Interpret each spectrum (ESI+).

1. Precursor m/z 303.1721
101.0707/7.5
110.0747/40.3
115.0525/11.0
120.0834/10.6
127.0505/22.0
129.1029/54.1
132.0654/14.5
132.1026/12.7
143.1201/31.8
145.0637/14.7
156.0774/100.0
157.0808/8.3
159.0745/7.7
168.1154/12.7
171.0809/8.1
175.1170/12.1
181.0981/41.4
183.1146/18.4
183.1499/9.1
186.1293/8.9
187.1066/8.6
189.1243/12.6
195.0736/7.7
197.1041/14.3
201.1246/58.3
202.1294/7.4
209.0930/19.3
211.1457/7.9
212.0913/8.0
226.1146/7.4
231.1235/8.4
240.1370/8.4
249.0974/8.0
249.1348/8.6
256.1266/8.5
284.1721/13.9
Fragments with one fitting formula: 132.0654 C5H10NO3+, 101.0707 C4H9N2O+. Eluted at 169 s.

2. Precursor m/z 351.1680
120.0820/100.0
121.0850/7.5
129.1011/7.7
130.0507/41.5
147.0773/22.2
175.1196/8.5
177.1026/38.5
The ion is C16H23N4O5+. Eluted at 162 s.

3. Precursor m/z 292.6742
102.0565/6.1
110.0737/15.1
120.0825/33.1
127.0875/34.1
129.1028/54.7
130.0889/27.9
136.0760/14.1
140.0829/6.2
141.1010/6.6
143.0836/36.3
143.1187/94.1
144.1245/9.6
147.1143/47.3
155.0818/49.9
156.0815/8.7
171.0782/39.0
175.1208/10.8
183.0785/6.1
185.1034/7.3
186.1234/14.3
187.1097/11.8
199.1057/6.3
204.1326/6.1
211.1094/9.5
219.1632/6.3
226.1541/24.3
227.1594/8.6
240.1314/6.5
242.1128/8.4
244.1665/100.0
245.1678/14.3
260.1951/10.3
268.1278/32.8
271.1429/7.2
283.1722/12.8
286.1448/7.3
No annotation. Eluted at 149 s.

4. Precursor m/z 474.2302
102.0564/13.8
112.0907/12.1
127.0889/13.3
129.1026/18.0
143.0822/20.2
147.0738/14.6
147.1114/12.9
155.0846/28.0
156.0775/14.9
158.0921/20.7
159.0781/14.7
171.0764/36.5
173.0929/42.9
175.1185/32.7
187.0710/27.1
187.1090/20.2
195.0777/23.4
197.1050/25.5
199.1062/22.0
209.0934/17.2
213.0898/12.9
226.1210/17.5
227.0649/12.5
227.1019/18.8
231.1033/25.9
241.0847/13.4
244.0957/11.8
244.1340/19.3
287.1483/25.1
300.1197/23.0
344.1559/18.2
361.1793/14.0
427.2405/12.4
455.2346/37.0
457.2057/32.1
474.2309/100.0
Fragments with one fitting formula: 155.0846 C12H11+, 147.1114 C6H15N2O2+, 129.1026 C6H13N2O+. Eluted at 140 s.

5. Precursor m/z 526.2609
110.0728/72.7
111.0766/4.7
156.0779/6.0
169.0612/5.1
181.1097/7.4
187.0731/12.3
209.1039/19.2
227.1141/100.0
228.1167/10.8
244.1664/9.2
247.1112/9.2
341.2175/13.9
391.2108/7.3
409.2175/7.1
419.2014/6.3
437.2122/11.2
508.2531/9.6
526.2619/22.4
Tentatively CC(C)CC(NC(=O)CNC(=O)C(N)CCC(=O)O)C(=O)NC(Cc1cnc[nH]1)C(=O)NC(C)C(=O)O or a related isomer (C22H35N7O8, [M+H]+). Class: Polypeptides. Eluted at 154 s.
Chance of each structure for C22H35N7O8 [M+H]+: CC(C)CC(NC(=O)CNC(=O)C(N)CCC(=O)O)C(=O)NC(Cc1cnc[nH]1)C(=O)NC(C)C(=O)O, p=0.24; CCC(C)C(NC(=O)CNC(=O)C(N)CCC(=O)O)C(=O)NC(Cc1cnc[nH]1)C(=O)NC(C)C(=O)O (in silico), p=0.03; other, p=0.73
Annotated peaks: 526.2619 C22H36N7O8+ precursor; 437.2122 C19H29N6O6+ (C3H7NO2 lost); 419.2014 C19H27N6O5+; 409.2175 C18H29N6O5+; 227.1141 C9H15N4O3+; 169.0612 C7H9N2O3+

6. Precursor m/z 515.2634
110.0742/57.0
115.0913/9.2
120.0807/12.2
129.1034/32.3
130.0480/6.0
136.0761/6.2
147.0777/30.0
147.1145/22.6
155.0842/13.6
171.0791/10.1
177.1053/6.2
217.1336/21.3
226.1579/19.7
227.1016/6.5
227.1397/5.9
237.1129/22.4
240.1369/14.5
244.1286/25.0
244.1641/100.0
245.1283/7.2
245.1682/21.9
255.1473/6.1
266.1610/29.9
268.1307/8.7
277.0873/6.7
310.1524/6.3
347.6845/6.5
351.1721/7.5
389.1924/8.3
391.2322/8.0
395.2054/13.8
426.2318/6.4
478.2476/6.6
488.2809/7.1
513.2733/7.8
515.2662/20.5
Fragments with one fitting formula: 155.0842 C12H11+, 136.0761 C8H10NO+, 120.0807 C8H10N+. Eluted at 159 s.

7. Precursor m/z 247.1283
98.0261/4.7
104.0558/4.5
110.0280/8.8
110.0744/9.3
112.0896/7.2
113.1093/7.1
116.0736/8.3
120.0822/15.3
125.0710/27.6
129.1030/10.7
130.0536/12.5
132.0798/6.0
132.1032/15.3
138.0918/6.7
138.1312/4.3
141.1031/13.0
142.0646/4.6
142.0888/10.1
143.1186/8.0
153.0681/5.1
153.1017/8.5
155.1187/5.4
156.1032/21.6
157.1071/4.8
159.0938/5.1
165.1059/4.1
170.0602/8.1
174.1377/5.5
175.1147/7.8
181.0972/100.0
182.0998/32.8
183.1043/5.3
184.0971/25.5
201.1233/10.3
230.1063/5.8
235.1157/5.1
Tentatively aspartylleucine, CC(C)CC(NC(=O)C(N)CC(=O)O)C(=O)O or a related isomer (C10H18N2O5, [M+H]+). This scan alone may not settle the call. Eluted at 172 s.
Annotated peaks: 201.1233 C9H17N2O3+ (CH2O2 lost); 184.0971 C9H14NO3+ (CH5NO2 lost); 181.0972 C9H13N2O2+ (CH6O3 lost); 153.1017 C8H13N2O+ (C2H6O4 lost); 138.0918 C8H12NO+; 132.0798 C9H10N+; 125.0710 C6H9N2O+

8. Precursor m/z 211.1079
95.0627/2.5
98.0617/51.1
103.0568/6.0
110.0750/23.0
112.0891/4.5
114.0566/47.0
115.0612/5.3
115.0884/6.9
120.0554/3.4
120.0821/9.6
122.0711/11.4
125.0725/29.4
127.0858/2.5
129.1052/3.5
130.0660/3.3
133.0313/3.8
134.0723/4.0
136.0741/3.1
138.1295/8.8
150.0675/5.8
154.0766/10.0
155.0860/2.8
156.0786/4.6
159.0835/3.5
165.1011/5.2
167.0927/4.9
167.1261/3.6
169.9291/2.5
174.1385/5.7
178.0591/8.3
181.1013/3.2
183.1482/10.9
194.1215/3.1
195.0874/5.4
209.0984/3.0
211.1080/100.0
Best ion formula, uncertain: C10H15N2O3+. This scan alone may not settle the call. Some main peaks are unassigned, so the spectrum may be mixed. Eluted at 170 s.

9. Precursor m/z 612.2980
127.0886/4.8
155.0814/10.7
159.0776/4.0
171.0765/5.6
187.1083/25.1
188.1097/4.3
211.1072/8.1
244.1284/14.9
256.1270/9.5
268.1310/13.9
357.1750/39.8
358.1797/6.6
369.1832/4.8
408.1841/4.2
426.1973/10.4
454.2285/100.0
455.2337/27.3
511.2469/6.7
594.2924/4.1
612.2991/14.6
Best ion formula, uncertain: C26H42N7O10+. Eluted at 158 s.
Annotated peaks: 612.2991 C26H42N7O10+ precursor; 511.2469 C22H35N6O8+; 454.2285 C20H32N5O7+; 426.1973 C18H28N5O7+; 211.1072 C10H15N2O3+; 187.1083 C8H15N2O3+; 171.0765 C7H11N2O3+; 155.0814 C7H11N2O2+

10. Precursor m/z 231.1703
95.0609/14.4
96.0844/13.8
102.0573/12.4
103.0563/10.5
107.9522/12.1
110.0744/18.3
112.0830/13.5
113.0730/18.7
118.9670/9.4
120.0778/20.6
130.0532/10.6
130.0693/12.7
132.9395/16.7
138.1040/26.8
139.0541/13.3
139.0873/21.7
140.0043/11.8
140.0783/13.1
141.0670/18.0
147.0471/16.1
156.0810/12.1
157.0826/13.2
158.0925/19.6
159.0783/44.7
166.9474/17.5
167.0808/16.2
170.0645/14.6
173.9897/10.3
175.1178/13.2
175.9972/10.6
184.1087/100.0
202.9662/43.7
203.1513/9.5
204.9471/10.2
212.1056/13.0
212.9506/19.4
No confident match or formula. Eluted at 162 s.

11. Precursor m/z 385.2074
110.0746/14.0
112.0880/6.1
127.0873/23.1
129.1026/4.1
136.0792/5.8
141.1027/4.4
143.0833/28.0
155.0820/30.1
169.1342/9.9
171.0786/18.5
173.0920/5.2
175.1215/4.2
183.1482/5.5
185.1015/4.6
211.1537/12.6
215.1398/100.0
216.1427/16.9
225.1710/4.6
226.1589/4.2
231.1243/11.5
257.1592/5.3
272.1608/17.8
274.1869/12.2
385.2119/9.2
Best ion formula, uncertain: C17H29N4O6+. Eluted at 168 s.
Annotated peaks: 257.1592 C11H21N4O3+; 231.1243 C14H17NO2+•; 226.1589 C16H20N+; 225.1710 C11H21N4O+; 215.1398 C13H17N3+•; 211.1537 C10H19N4O+; 185.1015 C7H13N4O2+; 183.1482 C10H19N2O+; 175.1215 C11H15N2+; 173.0920 C7H13N2O3+; 171.0786 C10H9N3+•; 155.0820 C7H11N2O2+; 141.1027 C7H13N2O+; 129.1026 C6H13N2O+

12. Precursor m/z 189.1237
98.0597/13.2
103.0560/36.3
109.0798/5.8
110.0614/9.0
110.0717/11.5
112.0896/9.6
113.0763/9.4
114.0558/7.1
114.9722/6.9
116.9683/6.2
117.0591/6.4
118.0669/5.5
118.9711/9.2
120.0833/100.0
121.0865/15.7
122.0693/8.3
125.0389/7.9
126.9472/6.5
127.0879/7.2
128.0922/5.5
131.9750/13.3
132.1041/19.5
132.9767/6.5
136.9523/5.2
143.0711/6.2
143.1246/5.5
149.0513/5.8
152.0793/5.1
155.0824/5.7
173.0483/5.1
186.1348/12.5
Best ion formula, uncertain: C8H17N2O3+. This scan alone may not settle the call. Some main peaks are unassigned, so the spectrum may be mixed. Eluted at 144 s.

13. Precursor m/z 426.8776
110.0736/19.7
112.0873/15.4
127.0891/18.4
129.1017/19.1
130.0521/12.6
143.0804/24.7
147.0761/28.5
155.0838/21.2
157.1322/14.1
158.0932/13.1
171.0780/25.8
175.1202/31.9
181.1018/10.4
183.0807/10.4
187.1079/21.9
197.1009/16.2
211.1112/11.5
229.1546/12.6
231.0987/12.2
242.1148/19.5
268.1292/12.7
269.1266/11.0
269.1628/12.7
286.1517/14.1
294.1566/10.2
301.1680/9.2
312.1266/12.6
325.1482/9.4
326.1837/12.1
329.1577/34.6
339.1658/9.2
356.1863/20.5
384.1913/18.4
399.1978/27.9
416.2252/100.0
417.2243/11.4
Fragments with one fitting formula: 143.0804 C6H11N2O2+. Eluted at 166 s.

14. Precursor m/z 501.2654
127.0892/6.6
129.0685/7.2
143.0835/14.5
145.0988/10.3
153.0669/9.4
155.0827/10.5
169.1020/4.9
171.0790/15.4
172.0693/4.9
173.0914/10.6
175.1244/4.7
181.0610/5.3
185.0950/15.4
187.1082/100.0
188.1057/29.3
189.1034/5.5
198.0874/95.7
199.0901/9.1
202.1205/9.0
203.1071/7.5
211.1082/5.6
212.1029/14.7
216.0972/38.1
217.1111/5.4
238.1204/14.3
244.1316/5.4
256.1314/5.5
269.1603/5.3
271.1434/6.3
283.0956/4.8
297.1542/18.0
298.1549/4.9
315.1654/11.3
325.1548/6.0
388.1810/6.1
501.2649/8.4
Best ion formula, uncertain: C21H37N6O8+. Eluted at 168 s.
Annotated peaks: 501.2649 C21H37N6O8+ precursor; 388.1810 C15H26N5O7+; 325.1548 C19H21N2O3+; 315.1654 C13H23N4O5+; 271.1434 C16H19N2O2+; 256.1314 C16H18NO2+; 244.1316 C15H18NO2+; 216.0972 C8H14N3O4+; 212.1029 C9H14N3O3+; 211.1082 C10H15N2O3+; 203.1071 C13H15O2+; 198.0874 C8H12N3O3+; 188.1057 C12H14NO+; 187.1082 C8H15N2O3+; 185.0950 C13H13O+; 181.0610 C8H9N2O3+; 173.0914 C7H13N2O3+; 171.0790 C12H11O+; 129.0685 C10H9+

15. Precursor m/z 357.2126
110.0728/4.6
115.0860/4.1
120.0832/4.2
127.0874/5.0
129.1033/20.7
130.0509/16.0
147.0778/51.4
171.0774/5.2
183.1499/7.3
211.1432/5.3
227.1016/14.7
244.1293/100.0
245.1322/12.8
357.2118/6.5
Tentatively Ile-Pro-Gln, CCC(C)C(N)C(=O)N1CCCC1C(=O)NC(CCC(N)=O)C(=O)O or a related isomer (C16H28N4O5, [M+H]+). Eluted at 155 s.
Chance of each structure for C16H28N4O5 [M+H]+: Ile-Pro-Gln, CCC(C)C(N)C(=O)N1CCCC1C(=O)NC(CCC(N)=O)C(=O)O, p=0.38; Leu-Pro-Gln, CC(C)CC(N)C(=O)N1CCCC1C(=O)NC(CCC(N)=O)C(=O)O, p=0.20; other, p=0.42
Annotated peaks: 357.2118 C16H29N4O5+ precursor; 244.1293 C10H18N3O4+; 227.1016 C10H15N2O4+; 211.1432 C11H19N2O2+; 147.0778 C8H9N3+•; 115.0860 C5H11N2O+

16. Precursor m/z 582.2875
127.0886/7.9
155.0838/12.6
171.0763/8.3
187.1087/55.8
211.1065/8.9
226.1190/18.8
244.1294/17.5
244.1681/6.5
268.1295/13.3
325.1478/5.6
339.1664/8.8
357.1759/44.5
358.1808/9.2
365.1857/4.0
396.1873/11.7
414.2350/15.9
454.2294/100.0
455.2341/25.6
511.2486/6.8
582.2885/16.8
Likely formula C25H39N7O9 ([M+H]+, ion C25H40N7O9+). Eluted at 145 s.
Chance of each structure for C25H39N7O9 [M+H]+: CC(N)C(=O)NCC(=O)N1CCCC1C(=O)N1CC(O)CC1C(=O)NCC(=O)N1CCCC1C(=O)NC(C)C(=O)O (in silico), p=0.16; other, p=0.84
Annotated peaks: 582.2885 C25H40N7O9+ precursor; 511.2486 C22H35N6O8+ (C3H5NO lost); 454.2294 C20H32N5O7+; 396.1873 C17H26N5O6+; 365.1857 C22H25N2O3+; 357.1759 C15H25N4O6+; 339.1664 C15H23N4O5+; 244.1681 C16H22NO+; 211.1065 C10H15N2O3+; 187.1087 C11H13N3+•; 171.0763 C7H11N2O3+

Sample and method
Sample origin: Cutibacterium acnes
Instrument: maXis
Sample: setting: anaerobic culture; method: C18 reversed phase, ESI positive, maXis Q-TOF; treatment: monoculture; medium: BHI liquid medium; material: culture supernatant XAD16 extract; strain: KPA171202
Dataset: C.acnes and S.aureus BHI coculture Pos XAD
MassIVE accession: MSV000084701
